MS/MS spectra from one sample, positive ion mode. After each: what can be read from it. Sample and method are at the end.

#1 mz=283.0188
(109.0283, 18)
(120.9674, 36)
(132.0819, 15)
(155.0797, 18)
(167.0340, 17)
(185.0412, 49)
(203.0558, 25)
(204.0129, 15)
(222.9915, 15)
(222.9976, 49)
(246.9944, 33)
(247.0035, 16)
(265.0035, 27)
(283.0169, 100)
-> Composition C6H13NaO9P+; not identified further. RT 12.4 min. Energy setting: 15.

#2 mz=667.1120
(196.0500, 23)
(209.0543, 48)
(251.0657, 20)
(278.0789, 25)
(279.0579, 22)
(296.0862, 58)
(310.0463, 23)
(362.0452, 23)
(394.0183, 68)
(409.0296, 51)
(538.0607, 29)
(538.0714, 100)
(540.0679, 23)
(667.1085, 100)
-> Losses from the precursor: C5H7NO3 to 538.0714. RT 12.4 min. Energy setting: 15.

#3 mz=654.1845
(130.0505, 62) <C5H8NO3+>
(131.0459, 15) <C4H7N2O3+>
(171.0770, 100) <C7H11N2O3+>
(177.0336, 32)
(185.0384, 17)
(231.0434, 64)
(235.0210, 18)
(288.0645, 14)
(355.0740, 22)
(381.0895, 13)
(421.0842, 19)
(525.1421, 41) <C20H25N6O9S+>
(562.1254, 18) <C15H28N7O12S2+ loss of C7H8>
(654.1845, 74) <precursor>
-> Ion formula probably C22H36N7O12S2+. Estimated probability 0.50. RT 12.4 min. Energy setting: 15.

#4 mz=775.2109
(130.0508, 28) <C5H8NO3+>
(131.0465, 21) <C4H7N2O3+>
(177.0338, 57)
(185.0387, 14)
(231.0439, 100) <C8H11N2O4S+>
(235.0214, 19)
(238.0714, 18) <C11H12NO5+>
(288.0649, 16)
(355.0737, 51)
(421.0843, 48)
(484.1151, 24)
(550.1260, 56)
(613.1568, 14)
(757.1996, 17)
-> Ion formula probably C26H43N6O17S2+. Estimated probability 0.59. RT 12.5 min. Energy setting: 15.
Candidates for C26H42N6O17S2 [M+H]+, with the chance of each: NC(CCC(=O)NC(CSSCC(NC(=O)CCC(NCC(=O)C(O)C(O)C(O)CO)C(=O)O)C(=O)NCC(=O)O)C(=O)NCC(=O)O)C(=O)O (in silico) (0.17) | not listed (0.83)

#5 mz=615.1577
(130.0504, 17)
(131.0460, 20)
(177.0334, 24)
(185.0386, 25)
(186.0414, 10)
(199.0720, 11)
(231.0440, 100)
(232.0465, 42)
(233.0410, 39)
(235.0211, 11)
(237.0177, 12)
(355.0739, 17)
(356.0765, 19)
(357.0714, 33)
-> By mass alone: 130.0504 C5H8NO3+. RT 12.6 min. Energy setting: 15.

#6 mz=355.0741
(100.0226, 9) <C4H6NS+>
(112.0407, 14) <C5H6NO2+>
(113.0353, 26) <C4H5N2O2+>
(116.0172, 30) <C4H6NOS+>
(130.0509, 32) <C5H8NO3+>
(131.0462, 70) <C4H7N2O3+>
(131.9949, 31) <C4H6NS2+>
(144.0130, 14)
(162.0192, 9)
(162.0247, 11) <C8H6N2S+•>
(177.0330, 100) <C5H9N2O3S+>
(179.0479, 8)
(189.0146, 9) <C5H5N2O6+>
(235.0206, 38) <C7H11N2O3S2+>
-> Tentatively Cys-Gly disulfide, NC(CSSCC(N)C(=O)NCC(=O)O)C(=O)NCC(=O)O or a related isomer (C10H18N4O6S2, [M+H]+). Estimated probability 0.52. RT 12.6 min. Energy setting: 15.
Candidates for C10H18N4O6S2 [M+H]+, with the chance of each: Cys-Gly disulfide, NC(CSSCC(N)C(=O)NCC(=O)O)C(=O)NCC(=O)O (0.39) | not listed (0.61)

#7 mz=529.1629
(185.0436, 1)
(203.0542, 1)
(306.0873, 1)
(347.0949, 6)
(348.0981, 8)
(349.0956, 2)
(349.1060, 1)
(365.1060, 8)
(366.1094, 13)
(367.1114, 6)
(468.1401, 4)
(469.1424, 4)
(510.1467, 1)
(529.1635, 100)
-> Ion formula probably C18H32NaO16+. The selected precursor is its M+2 isotope peak. RT 12.7 min. Energy setting: 15.

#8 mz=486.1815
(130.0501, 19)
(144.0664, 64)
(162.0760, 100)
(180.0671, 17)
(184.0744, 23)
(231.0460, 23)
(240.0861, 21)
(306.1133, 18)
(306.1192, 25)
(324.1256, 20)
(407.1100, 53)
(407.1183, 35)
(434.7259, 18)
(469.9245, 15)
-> Ion formula probably C18H32NO14+. RT 12.7 min. Energy setting: 15.

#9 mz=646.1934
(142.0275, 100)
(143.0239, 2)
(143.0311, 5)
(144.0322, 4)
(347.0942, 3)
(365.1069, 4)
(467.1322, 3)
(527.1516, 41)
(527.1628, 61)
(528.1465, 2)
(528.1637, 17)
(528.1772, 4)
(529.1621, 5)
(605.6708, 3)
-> Formula candidates: C38H29N3NaO6+ (score 0.19, explains 88%). RT 12.8 min. Energy setting: 15.

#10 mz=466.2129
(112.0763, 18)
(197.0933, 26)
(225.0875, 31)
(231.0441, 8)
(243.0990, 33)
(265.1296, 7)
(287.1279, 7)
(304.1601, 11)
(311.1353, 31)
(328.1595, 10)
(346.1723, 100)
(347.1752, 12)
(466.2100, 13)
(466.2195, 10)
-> By mass alone: 112.0763 C6H10NO+. RT 12.8 min. Energy setting: 15.

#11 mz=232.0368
(106.0655, 50) <C7H8N+>
(129.1017, 7)
(133.0879, 5)
(134.0597, 100) <C8H8NO+ loss of H3PO4>
(134.0650, 26)
(135.0616, 14)
(135.0668, 5)
(136.1118, 6)
(138.0573, 9)
(151.0560, 8)
(160.0806, 5)
(162.1041, 6)
(189.0729, 5)
(223.2428, 28)
-> Ion formula probably C8H11NO5P+. A better scan would help confirm this. Estimated probability 0.83. RT 13.0 min. Energy setting: 15.
Candidates, with the chance of each: Pyridoxine phosphate, Cc1ncc(COP(=O)(O)O)c(CO)c1O as [M+H-H2O]+ (0.30) | C=C1C(=O)C(C)=NC=C1COP(=O)(O)O as [M+H]+ (0.03) | not listed (0.67)

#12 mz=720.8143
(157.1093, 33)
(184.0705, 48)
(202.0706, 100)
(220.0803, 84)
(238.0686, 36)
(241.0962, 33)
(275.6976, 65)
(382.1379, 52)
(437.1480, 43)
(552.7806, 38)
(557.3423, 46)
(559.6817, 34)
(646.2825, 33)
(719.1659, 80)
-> By mass alone: 157.1093 C6H13N4O+. The spectrum may be mixed. RT 13.1 min. Energy setting: 15.

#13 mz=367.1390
(104.1079, 7) <C5H14NO+ choline>
(125.0005, 25) <C2H6O4P+>
(166.0636, 3)
(184.0738, 100) <C5H15NO4P+ phosphocholine head group>
(185.0772, 5)
(186.0772, 1)
-> [2M+H]+ of C5H14NO4P, probably Phosphocholine, C[N+](C)(C)CCOP(=O)([O-])O. Another ion of the same compound would help confirm this. Estimated probability 0.89. RT 13.1 min. Energy setting: 15.

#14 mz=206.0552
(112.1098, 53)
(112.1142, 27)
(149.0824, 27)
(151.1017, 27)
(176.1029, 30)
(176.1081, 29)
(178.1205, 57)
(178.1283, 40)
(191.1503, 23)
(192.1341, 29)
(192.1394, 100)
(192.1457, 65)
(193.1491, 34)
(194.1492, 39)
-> Composition C5H14NNaO4P+; not identified further. Another ion of the same compound would help confirm this. Some main peaks are unassigned, so the spectrum may be mixed. RT 13.2 min. Energy setting: 15.

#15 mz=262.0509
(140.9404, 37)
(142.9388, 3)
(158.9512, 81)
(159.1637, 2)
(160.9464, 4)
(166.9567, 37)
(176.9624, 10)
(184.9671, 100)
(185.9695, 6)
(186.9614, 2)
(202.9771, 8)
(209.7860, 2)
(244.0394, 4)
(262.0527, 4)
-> Reads as inorganic or metal-containing ion. Estimated probability 0.80. RT 13.2 min. Energy setting: 15.

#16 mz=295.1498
(100.0791, 20)
(114.0549, 20) <C5H8NO2+>
(116.0717, 100) <C5H10NO2+>
(126.0548, 12) <C6H8NO2+>
(136.0582, 14)
(136.0649, 10)
(144.0653, 11) <C6H10NO3+>
(158.0806, 17)
(193.1018, 12)
(196.0971, 25) <C10H14NO3+ loss of CH9NO4>
(242.1020, 23)
(243.1042, 27)
(259.1260, 14)
(260.1175, 15)
-> Ion formula probably C11H23N2O7+. Estimated probability 0.80. RT 13.3 min. Energy setting: 15.

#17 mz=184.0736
(101.9535, 5)
(105.1292, 3)
(105.9633, 3)
(117.1276, 3)
(118.8516, 3)
(124.1669, 5)
(125.0002, 100) <C2H6O4P+ loss of C3H9N>
(126.0030, 3)
(127.9372, 3)
(147.1209, 3)
(161.9199, 3)
(162.1025, 3)
(166.0638, 10) <C5H13NO3P+ loss of H2O>
(184.0733, 9) <precursor>
-> Ion formula probably C5H15NO4P+. A better scan would help confirm this. Estimated probability 0.88. RT 13.3 min. Energy setting: 15.
Candidates for C5H14NO4P [M+H]+, with the chance of each: Phosphocholine, C[N+](C)(C)CCOP(=O)([O-])O (0.21) | not listed (0.79)

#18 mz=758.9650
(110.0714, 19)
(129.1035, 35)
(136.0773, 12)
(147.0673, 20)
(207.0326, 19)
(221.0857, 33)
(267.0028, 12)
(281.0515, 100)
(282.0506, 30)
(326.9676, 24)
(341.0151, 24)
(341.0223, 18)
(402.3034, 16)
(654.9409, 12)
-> By mass alone: 147.0673 C7H7N4+, 110.0714 C5H8N3+. The spectrum may be mixed. RT 13.3 min. Energy setting: 15.

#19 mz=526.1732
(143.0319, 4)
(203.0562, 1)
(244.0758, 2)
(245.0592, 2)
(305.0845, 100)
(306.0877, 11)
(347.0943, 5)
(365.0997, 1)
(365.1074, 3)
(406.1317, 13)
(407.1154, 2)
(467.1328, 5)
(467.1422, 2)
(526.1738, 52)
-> Formula candidates: C31H25N3NaO4+ (score 0.61, explains 88%). Top candidate: [M+Na]+ of C31H25N3O4. If C31H25N3NaO4+: main product ions: 406.1317 C27H17N3Na+, 143.0319 C4H8NaO4+. RT 13.4 min. Energy setting: 15.

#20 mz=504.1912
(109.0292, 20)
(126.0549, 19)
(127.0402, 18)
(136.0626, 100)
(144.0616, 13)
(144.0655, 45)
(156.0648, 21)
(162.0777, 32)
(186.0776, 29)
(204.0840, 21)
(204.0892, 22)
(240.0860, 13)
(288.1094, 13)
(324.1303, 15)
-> Formula candidates: C21H24F2N9O4+ (score 0.86, explains 96%). Top candidate: [M+H]+ of C21H23F2N9O4. If C21H24F2N9O4+: main product ions: 288.1094 C13H14N5O3+, 162.0777 C7H8N5+, 144.0655 C6H10NO3+, 144.0616 C7H8F2N+, 126.0549 C6H8NO2+. RT 13.4 min. Energy setting: 15.

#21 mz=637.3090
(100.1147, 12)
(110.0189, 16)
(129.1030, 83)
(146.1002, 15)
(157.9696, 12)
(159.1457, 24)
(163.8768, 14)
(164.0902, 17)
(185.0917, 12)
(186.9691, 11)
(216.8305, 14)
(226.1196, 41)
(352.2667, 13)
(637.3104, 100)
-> By mass alone: 129.1030 C6H13N2O+. The spectrum may be mixed. RT 13.5 min. Energy setting: 15.

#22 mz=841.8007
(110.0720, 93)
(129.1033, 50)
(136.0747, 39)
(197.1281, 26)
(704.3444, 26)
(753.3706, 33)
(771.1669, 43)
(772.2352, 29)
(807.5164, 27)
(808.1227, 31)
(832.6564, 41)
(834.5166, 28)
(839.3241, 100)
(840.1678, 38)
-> By mass alone: 129.1033 C6H13N2O+, 110.0720 C5H8N3+. The spectrum may be mixed. RT 13.6 min. Energy setting: 15.

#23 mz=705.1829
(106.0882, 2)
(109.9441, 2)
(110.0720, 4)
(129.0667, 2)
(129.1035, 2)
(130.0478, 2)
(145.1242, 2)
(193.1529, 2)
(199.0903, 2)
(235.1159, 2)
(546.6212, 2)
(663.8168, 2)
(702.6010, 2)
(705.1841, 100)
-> By mass alone: 129.0667 C5H9N2O2+, 110.0720 C5H8N3+. The spectrum may be mixed. RT 13.7 min. Energy setting: 15.

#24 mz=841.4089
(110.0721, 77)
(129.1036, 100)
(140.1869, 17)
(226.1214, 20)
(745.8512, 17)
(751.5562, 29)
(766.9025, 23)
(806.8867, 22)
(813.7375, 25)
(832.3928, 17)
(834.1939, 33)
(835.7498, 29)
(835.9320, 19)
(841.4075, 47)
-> Not annotated. The spectrum may be mixed. RT 13.7 min. Energy setting: 15.

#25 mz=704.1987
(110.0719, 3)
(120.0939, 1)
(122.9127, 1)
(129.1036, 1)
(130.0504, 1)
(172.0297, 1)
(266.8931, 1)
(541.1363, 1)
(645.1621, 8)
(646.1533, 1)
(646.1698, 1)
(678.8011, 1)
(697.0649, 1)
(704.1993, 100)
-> By mass alone: 130.0504 C5H8NO3+, 110.0719 C5H8N3+. The spectrum may be mixed. RT 13.8 min. Energy setting: 15.

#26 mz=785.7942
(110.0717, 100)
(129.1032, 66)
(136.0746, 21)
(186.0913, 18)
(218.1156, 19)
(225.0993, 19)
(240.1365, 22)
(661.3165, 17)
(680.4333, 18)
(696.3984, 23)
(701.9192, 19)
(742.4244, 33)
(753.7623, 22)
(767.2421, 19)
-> By mass alone: 129.1032 C6H13N2O+, 110.0717 C5H8N3+. The spectrum may be mixed. RT 13.9 min. Energy setting: 15.

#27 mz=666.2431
(109.0298, 24)
(115.0391, 17) <C5H7O3+>
(126.0560, 24) <C6H8NO2+>
(127.0394, 52) <C6H7O3+>
(144.0661, 76) <C6H10NO3+>
(145.0499, 35) <C6H9O4+>
(156.0652, 15) <C7H10NO3+>
(162.0764, 100) <C6H12NO4+>
(204.0858, 16)
(240.0872, 15) <C11H14NO5+>
(288.1076, 27)
(306.1184, 28) <C12H20NO8+>
(324.1301, 42) <C12H22NO9+>
(648.2308, 23)
-> Ion formula probably C24H44NO20+. Estimated probability 0.63. RT 13.9 min. Energy setting: 15.

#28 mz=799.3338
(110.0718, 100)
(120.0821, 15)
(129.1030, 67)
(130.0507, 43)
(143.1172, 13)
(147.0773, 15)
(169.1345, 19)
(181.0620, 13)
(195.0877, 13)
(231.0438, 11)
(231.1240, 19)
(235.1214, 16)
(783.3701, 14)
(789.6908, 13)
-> By mass alone: 169.1345 C9H17N2O+, 147.0773 C5H11N2O3+, 130.0507 C5H8NO3+, 129.1030 C6H13N2O+, 110.0718 C5H8N3+. The spectrum may be mixed. RT 13.9 min. Energy setting: 15.

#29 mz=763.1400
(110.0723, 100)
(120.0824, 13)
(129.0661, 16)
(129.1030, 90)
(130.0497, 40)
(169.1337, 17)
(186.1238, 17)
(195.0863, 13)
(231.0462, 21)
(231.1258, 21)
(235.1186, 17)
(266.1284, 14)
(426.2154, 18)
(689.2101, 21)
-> By mass alone: 129.1030 C6H13N2O+, 129.0661 C5H9N2O2+. The spectrum may be mixed. RT 13.9 min. Energy setting: 15.

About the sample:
Acquired on: Waters SYNAPT G2-S
